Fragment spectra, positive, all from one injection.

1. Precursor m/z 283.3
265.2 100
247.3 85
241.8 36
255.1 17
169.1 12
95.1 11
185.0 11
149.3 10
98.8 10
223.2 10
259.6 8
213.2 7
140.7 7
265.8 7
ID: Best ion formula, uncertain: C18H35O2+. The call may need more than this one scan. tR 17.0 min. Collision energy 35.

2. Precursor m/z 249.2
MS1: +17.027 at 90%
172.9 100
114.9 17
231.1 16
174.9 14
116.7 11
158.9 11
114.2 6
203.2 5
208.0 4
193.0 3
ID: Best ion formula, uncertain: C13H29O4+. The call may need more than this one scan. tR 17.0 min. Collision energy 35.

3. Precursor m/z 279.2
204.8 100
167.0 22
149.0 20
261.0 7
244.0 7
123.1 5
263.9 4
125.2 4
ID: Best ion formula, uncertain: C16H23O4+. The call may need more than this one scan. tR 17.4 min. Collision energy 35.

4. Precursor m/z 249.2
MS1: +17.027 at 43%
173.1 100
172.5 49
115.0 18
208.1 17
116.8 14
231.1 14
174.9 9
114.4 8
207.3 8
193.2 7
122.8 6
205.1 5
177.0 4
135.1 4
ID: Best ion formula, uncertain: C13H29O4+. The call may need more than this one scan. tR 17.5 min. Collision energy 35.

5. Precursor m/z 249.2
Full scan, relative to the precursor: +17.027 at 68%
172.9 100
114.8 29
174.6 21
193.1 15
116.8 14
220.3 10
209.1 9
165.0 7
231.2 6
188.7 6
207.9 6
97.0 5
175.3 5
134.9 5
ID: Best ion formula, uncertain: C13H29O4+. The call may need more than this one scan. tR 17.5 min. Collision energy 35.

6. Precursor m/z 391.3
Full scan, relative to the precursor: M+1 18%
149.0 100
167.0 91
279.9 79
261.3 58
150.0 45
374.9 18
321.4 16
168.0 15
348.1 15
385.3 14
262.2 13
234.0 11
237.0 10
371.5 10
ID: Best ion formula, uncertain: C24H39O4+. The call may need more than this one scan. tR 17.5 min. Collision energy 35.

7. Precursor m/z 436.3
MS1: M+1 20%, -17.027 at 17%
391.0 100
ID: Best ion formula, uncertain: C26H46NO4+. The call may need more than this one scan. tR 17.7 min. Collision energy 35.

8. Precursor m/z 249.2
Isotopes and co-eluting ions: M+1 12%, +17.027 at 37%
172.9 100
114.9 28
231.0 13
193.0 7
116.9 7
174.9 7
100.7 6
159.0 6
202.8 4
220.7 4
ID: Best ion formula, uncertain: C13H29O4+. The call may need more than this one scan. tR 17.9 min. Collision energy 35.

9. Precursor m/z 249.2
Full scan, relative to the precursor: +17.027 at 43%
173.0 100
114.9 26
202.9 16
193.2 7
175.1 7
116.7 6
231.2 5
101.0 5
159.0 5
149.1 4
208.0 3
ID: Best ion formula, uncertain: C13H29O4+. The call may need more than this one scan. tR 18.3 min. Collision energy 35.

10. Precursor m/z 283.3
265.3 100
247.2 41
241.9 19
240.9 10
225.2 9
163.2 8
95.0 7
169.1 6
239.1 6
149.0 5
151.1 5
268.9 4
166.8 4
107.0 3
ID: Best ion formula, uncertain: C18H35O2+. A better scan would help confirm this. (p = 0.69). tR 18.4 min. Collision energy 35.

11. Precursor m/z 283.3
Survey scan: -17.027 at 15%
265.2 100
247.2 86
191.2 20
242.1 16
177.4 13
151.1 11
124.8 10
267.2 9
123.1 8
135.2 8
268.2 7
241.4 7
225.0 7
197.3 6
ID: Best ion formula, uncertain: C18H35O2+. A better scan would help confirm this. tR 18.4 min. Collision energy 35.

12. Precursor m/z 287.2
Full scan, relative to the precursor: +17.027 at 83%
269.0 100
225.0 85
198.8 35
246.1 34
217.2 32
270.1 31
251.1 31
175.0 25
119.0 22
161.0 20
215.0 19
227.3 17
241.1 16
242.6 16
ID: Best ion formula, uncertain: C16H31O4+. The call may need more than this one scan. tR 18.9 min. Collision energy 35.

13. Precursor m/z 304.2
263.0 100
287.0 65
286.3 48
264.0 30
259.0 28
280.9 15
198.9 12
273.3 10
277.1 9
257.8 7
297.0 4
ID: Best ion formula, uncertain: C16H34NO4+. The call may need more than this one scan. The spectrum may be mixed. tR 19.0 min. Collision energy 35.

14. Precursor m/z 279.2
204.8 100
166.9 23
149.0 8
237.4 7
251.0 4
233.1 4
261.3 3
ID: Best ion formula, uncertain: C16H23O4+. The call may need more than this one scan. tR 19.2 min. Collision energy 35.

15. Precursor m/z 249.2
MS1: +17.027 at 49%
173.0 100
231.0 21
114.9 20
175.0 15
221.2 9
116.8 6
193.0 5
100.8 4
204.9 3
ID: Best ion formula, uncertain: C13H29O4+. The call may need more than this one scan. tR 19.2 min. Collision energy 35.

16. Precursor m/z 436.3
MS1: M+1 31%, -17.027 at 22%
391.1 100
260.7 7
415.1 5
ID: Best ion formula, uncertain: C26H46NO4+. The call may need more than this one scan. tR 19.3 min. Collision energy 35.

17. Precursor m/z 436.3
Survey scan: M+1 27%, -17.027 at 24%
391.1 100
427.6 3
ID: Best ion formula, uncertain: C26H46NO4+. The call may need more than this one scan. tR 19.4 min. Collision energy 35.

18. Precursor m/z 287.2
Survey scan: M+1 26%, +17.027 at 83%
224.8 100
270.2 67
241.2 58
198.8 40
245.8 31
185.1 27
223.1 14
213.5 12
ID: Best ion formula, uncertain: C16H31O4+. A better scan would help confirm this. tR 19.4 min. Collision energy 35.

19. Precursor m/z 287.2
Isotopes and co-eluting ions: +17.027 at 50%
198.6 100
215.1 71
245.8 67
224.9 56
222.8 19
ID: Best ion formula, uncertain: C16H31O4+. A better scan would help confirm this. tR 19.4 min. Collision energy 35.

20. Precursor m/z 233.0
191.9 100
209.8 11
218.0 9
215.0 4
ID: Likely inorganic or metal-containing ion. A better scan would help confirm this. (p = 0.78) The spectrum may be mixed. tR 19.5 min. Collision energy 35.

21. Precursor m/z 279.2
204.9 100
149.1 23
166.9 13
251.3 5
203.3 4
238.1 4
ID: Best ion formula, uncertain: C16H23O4+. The call may need more than this one scan. tR 19.6 min. Collision energy 35.

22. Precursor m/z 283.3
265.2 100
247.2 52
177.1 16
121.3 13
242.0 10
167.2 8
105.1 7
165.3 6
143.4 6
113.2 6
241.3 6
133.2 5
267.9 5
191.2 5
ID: Best ion formula, uncertain: C18H35O2+. The call may need more than this one scan. tR 19.7 min. Collision energy 35.

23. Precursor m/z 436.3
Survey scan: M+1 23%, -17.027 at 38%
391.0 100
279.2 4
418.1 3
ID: Best ion formula, uncertain: C26H46NO4+. The call may need more than this one scan. tR 19.8 min. Collision energy 35.

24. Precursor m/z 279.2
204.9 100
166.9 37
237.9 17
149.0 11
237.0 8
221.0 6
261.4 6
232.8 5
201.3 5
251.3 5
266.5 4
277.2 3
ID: Best ion formula, uncertain: C16H23O4+. The call may need more than this one scan. tR 19.9 min. Collision energy 35.

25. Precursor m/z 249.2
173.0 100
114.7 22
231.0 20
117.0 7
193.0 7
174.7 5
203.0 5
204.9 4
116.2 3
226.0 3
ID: Best ion formula, uncertain: C13H29O4+. The call may need more than this one scan. The spectrum may be mixed. tR 20.0 min. Collision energy 35.

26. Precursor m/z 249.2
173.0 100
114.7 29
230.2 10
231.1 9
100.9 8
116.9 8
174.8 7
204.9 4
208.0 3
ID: Best ion formula, uncertain: C13H29O4+. The call may need more than this one scan. The spectrum may be mixed. tR 20.1 min. Collision energy 35.

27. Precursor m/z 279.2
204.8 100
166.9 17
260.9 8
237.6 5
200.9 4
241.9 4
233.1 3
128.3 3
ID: Best ion formula, uncertain: C16H23O4+. The call may need more than this one scan. tR 20.4 min. Collision energy 35.

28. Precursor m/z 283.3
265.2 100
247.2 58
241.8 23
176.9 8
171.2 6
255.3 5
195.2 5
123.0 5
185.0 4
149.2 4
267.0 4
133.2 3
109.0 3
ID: Best ion formula, uncertain: C18H35O2+. The call may need more than this one scan. tR 20.8 min. Collision energy 35.

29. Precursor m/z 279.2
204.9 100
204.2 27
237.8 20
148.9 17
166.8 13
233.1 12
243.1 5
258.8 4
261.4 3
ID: Best ion formula, uncertain: C16H23O4+. The call may need more than this one scan. tR 20.9 min. Collision energy 35.

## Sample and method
Acquired on: LTQ-FT (Thermo Fisher Scientific)
Sample: blank or medium control
Study: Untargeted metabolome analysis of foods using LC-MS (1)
